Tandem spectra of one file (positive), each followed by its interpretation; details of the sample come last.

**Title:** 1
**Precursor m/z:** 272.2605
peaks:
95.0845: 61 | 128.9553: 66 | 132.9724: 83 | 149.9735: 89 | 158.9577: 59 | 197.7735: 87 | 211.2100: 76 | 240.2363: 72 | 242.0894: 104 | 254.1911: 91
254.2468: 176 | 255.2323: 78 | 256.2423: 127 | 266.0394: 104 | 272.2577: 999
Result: The ion is C16H34NO2+. Eluted at 367 s.

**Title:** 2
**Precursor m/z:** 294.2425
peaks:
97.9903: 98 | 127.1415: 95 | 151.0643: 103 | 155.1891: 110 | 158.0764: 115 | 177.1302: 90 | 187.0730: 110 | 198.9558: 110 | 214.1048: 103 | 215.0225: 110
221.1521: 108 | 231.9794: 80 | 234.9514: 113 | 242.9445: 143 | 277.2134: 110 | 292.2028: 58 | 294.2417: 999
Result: Tentative composition C16H33NNaO2+. This ion alone may not settle the call. Eluted at 369 s.

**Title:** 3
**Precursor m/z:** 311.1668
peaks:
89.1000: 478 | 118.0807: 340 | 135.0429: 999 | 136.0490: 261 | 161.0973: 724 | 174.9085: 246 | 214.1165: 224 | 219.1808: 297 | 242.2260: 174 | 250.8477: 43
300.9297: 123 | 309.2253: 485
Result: Tentatively Avobenzone, COc1ccc(C(=O)CC(=O)c2ccc(C(C)(C)C)cc2)cc1 or a related isomer (C20H22O3, [M+H]+). Eluted at 371 s.

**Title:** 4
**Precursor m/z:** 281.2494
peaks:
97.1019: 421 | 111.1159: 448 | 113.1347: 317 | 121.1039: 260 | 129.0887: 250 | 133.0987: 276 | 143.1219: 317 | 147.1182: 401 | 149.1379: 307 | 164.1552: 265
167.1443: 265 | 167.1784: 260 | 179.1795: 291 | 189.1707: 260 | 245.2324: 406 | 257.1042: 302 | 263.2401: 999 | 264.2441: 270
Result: The ion is C18H33O2+. Eluted at 372 s.

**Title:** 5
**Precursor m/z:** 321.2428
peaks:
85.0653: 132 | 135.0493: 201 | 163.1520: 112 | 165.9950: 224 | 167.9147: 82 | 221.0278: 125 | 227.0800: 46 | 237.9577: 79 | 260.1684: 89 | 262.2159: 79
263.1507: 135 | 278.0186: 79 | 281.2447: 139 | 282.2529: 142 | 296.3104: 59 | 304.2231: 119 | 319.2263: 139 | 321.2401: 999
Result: Tentative composition C18H34NaO3+. This ion alone may not settle the call. Eluted at 372 s.

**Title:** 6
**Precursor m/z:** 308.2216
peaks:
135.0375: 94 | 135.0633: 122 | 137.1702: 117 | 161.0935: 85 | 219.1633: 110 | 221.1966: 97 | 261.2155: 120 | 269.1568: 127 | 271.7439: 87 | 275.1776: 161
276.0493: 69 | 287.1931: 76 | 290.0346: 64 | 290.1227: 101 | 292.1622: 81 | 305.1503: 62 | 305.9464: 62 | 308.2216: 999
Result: The ion is C16H31NNaO3+. This ion alone may not settle the call. Eluted at 373 s.

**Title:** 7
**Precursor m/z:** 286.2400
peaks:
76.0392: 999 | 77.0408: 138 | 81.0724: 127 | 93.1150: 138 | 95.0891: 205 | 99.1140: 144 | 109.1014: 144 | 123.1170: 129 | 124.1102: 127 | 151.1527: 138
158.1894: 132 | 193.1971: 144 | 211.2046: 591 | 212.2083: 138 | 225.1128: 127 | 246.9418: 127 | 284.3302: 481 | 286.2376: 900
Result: Tentatively Gly-C14:0, CCCCCCCCCCCCCC(=O)NCC(=O)O or a related isomer (C16H31NO3, [M+H]+). Eluted at 374 s.

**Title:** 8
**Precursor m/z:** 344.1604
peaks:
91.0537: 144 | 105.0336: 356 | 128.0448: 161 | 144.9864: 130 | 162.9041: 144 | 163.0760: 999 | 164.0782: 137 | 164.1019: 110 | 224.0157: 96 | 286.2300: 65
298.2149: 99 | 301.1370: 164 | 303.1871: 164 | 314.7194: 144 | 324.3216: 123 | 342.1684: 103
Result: Tentatively Di(propylene glycol) dibenzoate, CC(COCC(C)OC(=O)c1ccccc1)OC(=O)c1ccccc1 or a related isomer (C20H22O5, [M+H]+). What was isolated is the M+1 isotope of that ion. (p = 0.67). Eluted at 376 s.

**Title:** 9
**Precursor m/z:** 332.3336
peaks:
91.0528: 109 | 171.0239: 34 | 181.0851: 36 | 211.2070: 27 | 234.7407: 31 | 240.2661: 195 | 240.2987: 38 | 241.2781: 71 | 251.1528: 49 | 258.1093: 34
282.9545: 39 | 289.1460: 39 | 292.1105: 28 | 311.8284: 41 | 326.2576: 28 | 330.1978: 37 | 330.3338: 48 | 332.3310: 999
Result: The ion is C23H42N+. Eluted at 377 s.

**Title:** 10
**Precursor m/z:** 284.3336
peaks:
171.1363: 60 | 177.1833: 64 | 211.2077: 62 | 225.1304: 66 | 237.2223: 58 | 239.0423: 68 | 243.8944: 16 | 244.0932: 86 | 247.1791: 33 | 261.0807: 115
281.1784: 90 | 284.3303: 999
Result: Tentative composition C19H42N+. Eluted at 383 s.

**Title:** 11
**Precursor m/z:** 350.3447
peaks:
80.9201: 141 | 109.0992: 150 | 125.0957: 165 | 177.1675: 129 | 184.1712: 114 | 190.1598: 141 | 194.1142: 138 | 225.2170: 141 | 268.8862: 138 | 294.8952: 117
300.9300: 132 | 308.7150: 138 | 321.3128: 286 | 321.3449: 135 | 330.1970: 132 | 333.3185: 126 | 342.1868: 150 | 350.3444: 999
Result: Tentative composition C23H44NO+. Eluted at 383 s.

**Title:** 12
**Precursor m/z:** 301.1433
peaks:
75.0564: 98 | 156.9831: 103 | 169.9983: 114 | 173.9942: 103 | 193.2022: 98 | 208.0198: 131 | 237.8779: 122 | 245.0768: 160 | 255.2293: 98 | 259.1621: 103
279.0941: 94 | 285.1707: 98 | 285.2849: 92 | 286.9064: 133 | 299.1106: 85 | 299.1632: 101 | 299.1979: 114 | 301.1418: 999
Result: Tentative composition C16H22NaO4+. Eluted at 385 s.

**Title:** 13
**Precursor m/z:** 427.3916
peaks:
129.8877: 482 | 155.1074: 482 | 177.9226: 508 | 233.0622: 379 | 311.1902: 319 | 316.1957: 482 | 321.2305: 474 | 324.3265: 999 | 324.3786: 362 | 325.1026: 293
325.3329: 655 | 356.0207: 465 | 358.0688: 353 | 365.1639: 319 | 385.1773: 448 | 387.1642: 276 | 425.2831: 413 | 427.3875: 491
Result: The ion is C25H51N2O3+. This scan alone may not settle the call. Much of the strong signal is not assigned to this ion. Eluted at 388 s.

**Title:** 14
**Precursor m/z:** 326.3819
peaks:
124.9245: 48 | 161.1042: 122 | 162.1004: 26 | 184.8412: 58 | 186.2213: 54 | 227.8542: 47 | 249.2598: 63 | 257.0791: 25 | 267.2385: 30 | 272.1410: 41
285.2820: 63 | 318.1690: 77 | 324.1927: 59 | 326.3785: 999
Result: Tentative composition C22H48N+. This scan alone may not settle the call. Eluted at 391 s.

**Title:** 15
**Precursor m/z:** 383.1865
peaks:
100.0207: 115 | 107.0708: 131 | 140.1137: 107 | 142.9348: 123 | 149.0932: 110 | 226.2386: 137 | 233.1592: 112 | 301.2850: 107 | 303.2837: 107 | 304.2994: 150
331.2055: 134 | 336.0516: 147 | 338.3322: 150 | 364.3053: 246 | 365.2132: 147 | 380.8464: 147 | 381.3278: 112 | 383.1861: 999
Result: Small ions: 107.0708 C4H11O3+. No formula scored well. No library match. Eluted at 404 s.

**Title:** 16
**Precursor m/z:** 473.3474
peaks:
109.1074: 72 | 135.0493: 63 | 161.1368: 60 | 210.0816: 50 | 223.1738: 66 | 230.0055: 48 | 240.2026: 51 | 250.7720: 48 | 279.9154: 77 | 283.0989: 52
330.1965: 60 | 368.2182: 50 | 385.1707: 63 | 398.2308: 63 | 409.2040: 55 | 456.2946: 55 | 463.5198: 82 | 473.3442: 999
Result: Tentative composition C24H50NaO7+. This ion alone may not settle the call. Eluted at 404 s.

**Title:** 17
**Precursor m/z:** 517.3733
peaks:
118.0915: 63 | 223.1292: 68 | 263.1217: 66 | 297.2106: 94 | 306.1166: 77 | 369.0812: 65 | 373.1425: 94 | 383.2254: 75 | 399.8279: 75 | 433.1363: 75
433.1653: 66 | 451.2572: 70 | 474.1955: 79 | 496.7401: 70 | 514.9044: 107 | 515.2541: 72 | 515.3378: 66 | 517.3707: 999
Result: Tentative composition C26H54NaO8+. This ion alone may not settle the call. Eluted at 404 s.

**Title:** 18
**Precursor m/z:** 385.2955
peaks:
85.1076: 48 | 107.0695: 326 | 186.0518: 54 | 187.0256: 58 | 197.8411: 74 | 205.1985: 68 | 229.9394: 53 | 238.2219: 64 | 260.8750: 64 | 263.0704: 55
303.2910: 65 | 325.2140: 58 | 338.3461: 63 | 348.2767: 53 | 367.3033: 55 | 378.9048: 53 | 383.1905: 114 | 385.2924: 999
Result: Tentative composition C20H42NaO5+. This ion alone may not settle the call. Eluted at 408 s.

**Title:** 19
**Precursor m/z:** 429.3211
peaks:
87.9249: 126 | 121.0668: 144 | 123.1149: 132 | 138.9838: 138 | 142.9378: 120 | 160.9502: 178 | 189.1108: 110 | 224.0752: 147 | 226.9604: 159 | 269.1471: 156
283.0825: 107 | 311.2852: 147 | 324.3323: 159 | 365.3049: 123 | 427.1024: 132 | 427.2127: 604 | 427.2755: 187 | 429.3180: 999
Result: Tentative composition C22H46NaO6+. This ion alone may not settle the call. Much of the strong signal is not assigned to this ion. Eluted at 408 s.

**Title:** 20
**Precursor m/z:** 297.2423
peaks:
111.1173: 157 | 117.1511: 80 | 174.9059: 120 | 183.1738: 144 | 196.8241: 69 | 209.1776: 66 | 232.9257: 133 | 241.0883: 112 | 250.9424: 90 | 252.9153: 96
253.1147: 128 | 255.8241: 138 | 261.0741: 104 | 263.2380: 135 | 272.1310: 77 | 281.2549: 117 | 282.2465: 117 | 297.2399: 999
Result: Tentative composition C16H34NaO3+. This ion alone may not settle the call. Eluted at 409 s.

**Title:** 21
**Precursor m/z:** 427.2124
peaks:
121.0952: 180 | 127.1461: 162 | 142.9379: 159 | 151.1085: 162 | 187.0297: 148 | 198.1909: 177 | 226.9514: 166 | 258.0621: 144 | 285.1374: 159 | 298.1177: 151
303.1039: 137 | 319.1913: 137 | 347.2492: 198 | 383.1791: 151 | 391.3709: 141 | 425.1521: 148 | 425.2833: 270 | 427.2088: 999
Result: Tentative composition C23H32NaO6+. Much of the strong signal is not assigned to this ion. Eluted at 410 s.

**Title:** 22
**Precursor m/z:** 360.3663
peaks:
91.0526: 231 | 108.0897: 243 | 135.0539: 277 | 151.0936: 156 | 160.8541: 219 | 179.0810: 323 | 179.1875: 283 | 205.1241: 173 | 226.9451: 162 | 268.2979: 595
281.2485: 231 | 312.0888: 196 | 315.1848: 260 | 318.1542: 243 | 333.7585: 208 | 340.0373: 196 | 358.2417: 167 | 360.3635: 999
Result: Tentatively Cetalkonium, CCCCCCCCCCCCCCCC[N+](C)(C)Cc1ccccc1 or a related isomer (C25H46N, [M]+). Much of the strong signal is not assigned to this ion. Eluted at 412 s.

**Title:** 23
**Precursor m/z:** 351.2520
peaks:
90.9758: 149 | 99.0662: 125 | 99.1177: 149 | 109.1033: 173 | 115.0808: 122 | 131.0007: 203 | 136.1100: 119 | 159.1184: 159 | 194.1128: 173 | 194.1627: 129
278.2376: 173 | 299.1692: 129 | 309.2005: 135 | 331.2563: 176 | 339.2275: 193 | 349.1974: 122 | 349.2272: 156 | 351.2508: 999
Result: Tentative composition C19H36NaO4+. This ion alone may not settle the call. Much of the strong signal is not assigned to this ion. Eluted at 412 s.

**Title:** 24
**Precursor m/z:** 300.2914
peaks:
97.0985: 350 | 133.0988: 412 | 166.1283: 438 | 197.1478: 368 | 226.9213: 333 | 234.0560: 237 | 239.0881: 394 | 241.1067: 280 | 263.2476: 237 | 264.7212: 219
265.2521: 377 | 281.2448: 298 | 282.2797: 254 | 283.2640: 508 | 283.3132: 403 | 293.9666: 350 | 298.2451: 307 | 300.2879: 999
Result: The ion is C18H38NO2+. Much of the strong signal is not assigned to this ion. Eluted at 415 s.

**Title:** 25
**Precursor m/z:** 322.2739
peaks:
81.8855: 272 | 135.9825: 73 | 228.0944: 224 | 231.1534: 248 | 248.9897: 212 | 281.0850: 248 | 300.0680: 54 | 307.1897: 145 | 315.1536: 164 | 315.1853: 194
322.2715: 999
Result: The ion is C18H37NNaO2+. This ion alone may not settle the call. Eluted at 416 s.

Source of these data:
Species: Homo sapiens
MS platform: maXis
This injection: clinical group: healthy; method: C18 reverse phase, ESI positive, maXis; material: hand skin swab; extract: ethanol-water (1:1)
Data set: Trace detection of skin molecules on objects Volunteers 1-11 MS/MS Data
